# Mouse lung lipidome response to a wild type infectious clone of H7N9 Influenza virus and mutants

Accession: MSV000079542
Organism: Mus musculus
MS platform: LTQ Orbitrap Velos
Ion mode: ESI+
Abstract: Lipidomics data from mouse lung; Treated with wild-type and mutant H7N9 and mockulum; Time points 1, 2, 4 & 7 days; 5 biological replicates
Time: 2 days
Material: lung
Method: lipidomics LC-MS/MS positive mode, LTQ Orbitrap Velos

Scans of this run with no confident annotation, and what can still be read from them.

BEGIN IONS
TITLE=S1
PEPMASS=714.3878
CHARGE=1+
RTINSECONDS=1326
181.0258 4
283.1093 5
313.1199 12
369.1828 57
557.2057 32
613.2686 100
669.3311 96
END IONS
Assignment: Mass differences fit C2H7N to 669.3311. Ranked ion formulas (unconfirmed): C30H61NNaO16+ (100% of fragment height). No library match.

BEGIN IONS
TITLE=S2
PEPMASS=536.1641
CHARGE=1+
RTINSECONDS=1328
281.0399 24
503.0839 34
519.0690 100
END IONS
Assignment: Likely siloxane background ion. A better scan would help confirm this. (p = 0.93)

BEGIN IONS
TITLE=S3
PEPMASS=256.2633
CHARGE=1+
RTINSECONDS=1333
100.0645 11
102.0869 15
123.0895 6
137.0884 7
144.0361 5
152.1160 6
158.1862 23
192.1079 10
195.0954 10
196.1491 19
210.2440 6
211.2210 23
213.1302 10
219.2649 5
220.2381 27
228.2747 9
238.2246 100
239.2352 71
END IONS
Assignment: Tentative composition C16H34NO+. Much of the strong signal is not assigned to this ion.

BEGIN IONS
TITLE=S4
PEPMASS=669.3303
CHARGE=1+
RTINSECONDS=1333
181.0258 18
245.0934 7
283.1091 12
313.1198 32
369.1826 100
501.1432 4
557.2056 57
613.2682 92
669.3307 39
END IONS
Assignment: Mass differences fit C4H8 to 613.2682. Ranked ion formulas (unconfirmed): C41H46N2NaO5+ (100% of fragment height). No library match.

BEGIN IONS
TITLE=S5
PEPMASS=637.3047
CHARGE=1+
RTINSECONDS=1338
337.0234 8 C11H15O8P2+
393.0863 17 C15H23O8P2+
469.1170 5 C21H27O8P2+
525.1792 43 C25H35O8P2+
581.2422 100 C29H43O8P2+ loss of C4H8
637.3045 12 precursor
END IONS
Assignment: [M+H]+ of C33H50O8P2; best candidate, uncertain: CC(C)(C)c1ccc(OP2(=O)OCC3(CO2)COP(=O)(Oc2ccc(C(C)(C)C)cc2C(C)(C)C)OC3)c(C(C)(C)C)c1. A better scan would help confirm this. (p = 0.60).
Chance of each structure for C33H50O8P2 [M+H]+: 60% CC(C)(C)c1ccc(OP2(=O)OCC3(CO2)COP(=O)(Oc2ccc(C(C)(C)C)cc2C(C)(C)C)OC3)c(C(C)(C)C)c1; 40% something else

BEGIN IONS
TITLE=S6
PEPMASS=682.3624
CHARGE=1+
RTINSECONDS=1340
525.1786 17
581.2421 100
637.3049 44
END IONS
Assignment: Mass differences fit C2H7N to 637.3049. Ranked ion formulas (unconfirmed): C44H48N3O4+ (100% of fragment height). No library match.

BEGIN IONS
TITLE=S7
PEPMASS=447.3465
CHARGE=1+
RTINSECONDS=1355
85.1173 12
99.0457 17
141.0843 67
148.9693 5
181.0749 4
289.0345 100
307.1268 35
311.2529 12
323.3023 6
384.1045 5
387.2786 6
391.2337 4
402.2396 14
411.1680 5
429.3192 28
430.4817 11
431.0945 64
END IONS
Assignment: Tentative composition C28H47O4+. A better scan would help confirm this. Much of the strong signal is not assigned to this ion.

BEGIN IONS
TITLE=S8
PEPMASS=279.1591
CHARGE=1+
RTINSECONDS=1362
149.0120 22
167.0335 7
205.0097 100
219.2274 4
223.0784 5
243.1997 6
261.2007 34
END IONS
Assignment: Tentative composition C16H23O4+. A better scan would help confirm this. Much of the strong signal is not assigned to this ion.

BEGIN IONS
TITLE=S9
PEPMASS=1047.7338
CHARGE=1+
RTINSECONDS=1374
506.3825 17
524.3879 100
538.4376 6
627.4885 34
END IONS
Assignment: Composition C52H109N2O14P2+; not identified further. A better scan would help confirm this. Much of the strong signal is not assigned to this ion.

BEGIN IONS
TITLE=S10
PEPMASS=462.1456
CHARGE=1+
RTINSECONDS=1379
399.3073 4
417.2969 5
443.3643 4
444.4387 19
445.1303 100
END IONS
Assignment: Likely siloxane background ion. A better scan would help confirm this. (p = 0.93)

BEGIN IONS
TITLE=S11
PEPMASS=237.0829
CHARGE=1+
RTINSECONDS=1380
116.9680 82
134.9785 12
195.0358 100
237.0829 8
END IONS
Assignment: Probably not a sample metabolite as such: calcium adduct ion, CaC8H21O3S+. (p = 0.93)

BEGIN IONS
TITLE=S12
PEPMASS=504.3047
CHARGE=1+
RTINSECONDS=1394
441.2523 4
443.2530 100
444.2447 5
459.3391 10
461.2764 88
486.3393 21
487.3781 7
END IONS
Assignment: Composition C23H48NNaO7P+; not identified further. A better scan would help confirm this. Much of the strong signal is not assigned to this ion.

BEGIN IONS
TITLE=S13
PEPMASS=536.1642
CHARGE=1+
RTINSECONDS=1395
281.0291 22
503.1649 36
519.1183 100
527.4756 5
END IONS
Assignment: Likely siloxane background ion. A better scan would help confirm this. (p = 0.93)

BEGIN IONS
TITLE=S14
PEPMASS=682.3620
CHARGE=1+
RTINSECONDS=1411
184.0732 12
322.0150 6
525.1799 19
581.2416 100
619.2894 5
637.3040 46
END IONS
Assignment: Mass differences fit C2H7N to 637.3040. Ranked ion formulas (unconfirmed): C31H56NO15+ (70% of fragment height). Under C31H56NO15+: fragments: 637.3040 C29H49O15+, 581.2416 C25H41O15+, 525.1799 C21H33O15+. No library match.

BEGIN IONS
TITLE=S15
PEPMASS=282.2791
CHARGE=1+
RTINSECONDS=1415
95.0857 10 C7H11+
97.1014 16 C7H13+
100.0758 7 C5H10NO+
109.1014 9 C8H13+
111.0806 7 C7H11O+
111.1169 11 C8H15+
114.0915 13 C6H12NO+
121.1013 9 C9H13+
123.1169 6 C9H15+
128.1071 9 C7H14NO+
135.1170 13 C10H15+
142.1227 7 C8H16NO+
149.1326 12 C11H17+
163.1481 7
177.1637 6
247.2420 38 C18H31+ loss of H2O + NH3
265.2527 33 C18H33O+ loss of NH3
282.2794 100 precursor
END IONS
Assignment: Tentatively the lipid FA 18:1 amide (C18H35NO, [M+H]+). (p = 0.61)

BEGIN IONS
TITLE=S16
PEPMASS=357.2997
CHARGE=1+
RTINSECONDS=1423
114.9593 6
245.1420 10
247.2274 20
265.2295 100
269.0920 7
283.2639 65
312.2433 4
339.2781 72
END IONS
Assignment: Composition C21H41O4+; not identified further. A better scan would help confirm this. Much of the strong signal is not assigned to this ion.

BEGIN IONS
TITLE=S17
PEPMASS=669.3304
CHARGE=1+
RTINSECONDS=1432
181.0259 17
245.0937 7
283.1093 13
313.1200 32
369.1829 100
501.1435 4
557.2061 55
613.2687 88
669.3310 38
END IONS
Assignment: Mass differences fit C4H8 to 613.2687. Ranked ion formulas (unconfirmed): C34H55O9P2+ (100% of fragment height); C41H46N2NaO5+ (100% of fragment height). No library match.

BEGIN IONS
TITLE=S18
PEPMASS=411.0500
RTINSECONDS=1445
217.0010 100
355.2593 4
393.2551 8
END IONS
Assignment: Ranked ion formulas (unconfirmed): C16H15N2O9S+ (39% of fragment height). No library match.

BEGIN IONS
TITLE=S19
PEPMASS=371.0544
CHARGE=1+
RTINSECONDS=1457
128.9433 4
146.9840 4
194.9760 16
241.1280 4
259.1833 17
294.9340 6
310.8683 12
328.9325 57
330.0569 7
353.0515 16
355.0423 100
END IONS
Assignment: Likely metal adduct ion. A better scan would help confirm this. (p = 0.63)

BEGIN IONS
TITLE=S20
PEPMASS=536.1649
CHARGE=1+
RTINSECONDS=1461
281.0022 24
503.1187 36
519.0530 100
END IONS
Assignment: Likely siloxane background ion. A better scan would help confirm this. (p = 0.93)

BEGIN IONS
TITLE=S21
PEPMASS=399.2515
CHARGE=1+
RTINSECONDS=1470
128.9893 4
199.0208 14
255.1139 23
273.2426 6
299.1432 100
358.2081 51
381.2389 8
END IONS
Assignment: Tentative composition C18H40O7P+. A better scan would help confirm this. Much of the strong signal is not assigned to this ion.

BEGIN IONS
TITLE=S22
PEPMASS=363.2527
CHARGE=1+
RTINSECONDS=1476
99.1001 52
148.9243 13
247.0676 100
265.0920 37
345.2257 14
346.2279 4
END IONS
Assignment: Composition C22H35O4+; not identified further. A better scan would help confirm this. Much of the strong signal is not assigned to this ion.

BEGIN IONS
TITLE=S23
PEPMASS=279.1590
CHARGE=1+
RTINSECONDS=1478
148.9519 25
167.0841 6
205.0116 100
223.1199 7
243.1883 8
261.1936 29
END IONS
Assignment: Composition C16H23O4+; not identified further. A better scan would help confirm this. Much of the strong signal is not assigned to this ion.

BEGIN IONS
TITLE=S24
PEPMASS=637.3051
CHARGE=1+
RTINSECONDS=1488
147.1168 18 C11H15+
184.0731 7
185.0979 4
187.0934 5
239.0464 14 C11H12O4P+
295.1086 5 C15H20O4P+
337.0233 91 C11H15O8P2+
393.0861 84 C15H23O8P2+
469.1168 30 C21H27O8P2+
525.1789 100 C25H35O8P2+
581.2419 88 C29H43O8P2+ loss of C4H8
END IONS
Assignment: Ion C33H51O8P2+, likely [M+H]+ of C33H50O8P2; structure open. (p = 0.75).
Chance of each structure for C33H50O8P2 [M+H]+: 38% CC(C)(C)c1ccc(OP2(=O)OCC3(CO2)COP(=O)(Oc2ccc(C(C)(C)C)cc2C(C)(C)C)OC3)c(C(C)(C)C)c1; 62% something else

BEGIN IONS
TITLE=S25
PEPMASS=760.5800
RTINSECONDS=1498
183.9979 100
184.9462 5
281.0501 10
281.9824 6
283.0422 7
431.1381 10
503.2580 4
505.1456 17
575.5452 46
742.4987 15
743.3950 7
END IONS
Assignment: Tentative composition C42H83NO8P+. A better scan would help confirm this. Much of the strong signal is not assigned to this ion.
